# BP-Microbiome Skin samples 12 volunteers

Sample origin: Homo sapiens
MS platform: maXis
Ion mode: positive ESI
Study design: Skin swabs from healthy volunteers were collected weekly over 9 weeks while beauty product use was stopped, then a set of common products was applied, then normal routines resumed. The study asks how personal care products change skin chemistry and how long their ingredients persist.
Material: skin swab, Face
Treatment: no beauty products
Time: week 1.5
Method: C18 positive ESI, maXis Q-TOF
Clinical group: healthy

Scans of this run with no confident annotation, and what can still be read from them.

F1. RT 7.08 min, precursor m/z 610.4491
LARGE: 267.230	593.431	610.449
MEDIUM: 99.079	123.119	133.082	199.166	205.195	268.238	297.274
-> Unknown.

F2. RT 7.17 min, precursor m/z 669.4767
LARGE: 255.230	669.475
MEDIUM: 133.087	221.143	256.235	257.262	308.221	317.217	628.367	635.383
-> Best ion formula, uncertain: C34H69O12+. This ion alone may not settle the call. Much of the strong signal is not assigned to this ion.

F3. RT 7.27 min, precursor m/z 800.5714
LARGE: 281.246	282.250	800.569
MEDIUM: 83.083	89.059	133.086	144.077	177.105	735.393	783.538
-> Fragments with one fitting formula: 89.059 C4H9O2+. Possible markers: 89.059 (polyethylene glycol unit).

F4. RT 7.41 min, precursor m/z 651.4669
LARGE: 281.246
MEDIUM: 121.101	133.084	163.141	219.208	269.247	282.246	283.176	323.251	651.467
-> No confident match or formula.

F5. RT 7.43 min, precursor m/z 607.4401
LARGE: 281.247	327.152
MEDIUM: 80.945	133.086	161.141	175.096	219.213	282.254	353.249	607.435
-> No annotation.

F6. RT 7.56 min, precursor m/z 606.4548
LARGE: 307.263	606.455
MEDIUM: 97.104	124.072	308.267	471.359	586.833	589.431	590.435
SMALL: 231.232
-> Best ion formula, uncertain: C30H65NNaO9+. This ion alone may not settle the call.
Fragment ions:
606.455 C30H65NNaO9+ precursor
589.431 C30H62NaO9+ loss of NH3
231.232 C14H31O2+

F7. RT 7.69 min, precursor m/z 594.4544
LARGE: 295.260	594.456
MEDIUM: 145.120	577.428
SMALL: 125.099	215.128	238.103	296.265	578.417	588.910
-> Mass differences fit NH3 to 577.428.

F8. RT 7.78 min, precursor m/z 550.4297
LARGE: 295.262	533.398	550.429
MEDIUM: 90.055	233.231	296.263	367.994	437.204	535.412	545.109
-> Fragments with one fitting formula: 90.055 C3H8NO2+.

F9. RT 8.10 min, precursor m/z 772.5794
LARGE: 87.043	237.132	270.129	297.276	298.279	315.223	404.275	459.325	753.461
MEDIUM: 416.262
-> Fragments with one fitting formula: 87.043 C4H7O2+.

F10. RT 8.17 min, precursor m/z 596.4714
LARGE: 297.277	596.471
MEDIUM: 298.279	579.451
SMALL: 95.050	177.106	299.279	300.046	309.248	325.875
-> Fragments with one fitting formula: 95.050 C6H7O+.

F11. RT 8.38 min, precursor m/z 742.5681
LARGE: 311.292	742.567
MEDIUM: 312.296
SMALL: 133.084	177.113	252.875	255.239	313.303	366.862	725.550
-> Formula candidates: C40H82NNaO7P+ (score 0.15, explains 57%).

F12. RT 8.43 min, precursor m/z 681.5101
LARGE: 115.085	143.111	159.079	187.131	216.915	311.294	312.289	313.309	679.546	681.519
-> Best ion formula, uncertain: C36H73O11+. This ion alone may not settle the call. Much of the strong signal is not assigned to this ion.

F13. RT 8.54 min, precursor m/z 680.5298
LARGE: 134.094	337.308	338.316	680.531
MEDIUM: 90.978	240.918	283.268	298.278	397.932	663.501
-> Best ion formula, uncertain: C36H74NO10+. This ion alone may not settle the call.

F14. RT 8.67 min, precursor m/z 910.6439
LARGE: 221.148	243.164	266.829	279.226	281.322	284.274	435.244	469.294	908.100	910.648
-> Best ion formula, uncertain: C54H88NO10+. This ion alone may not settle the call.

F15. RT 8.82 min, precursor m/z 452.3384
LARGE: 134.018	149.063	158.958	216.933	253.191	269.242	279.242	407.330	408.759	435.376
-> Best ion formula, uncertain: C26H46NO5+. A better scan would help confirm this. Much of the strong signal is not assigned to this ion.
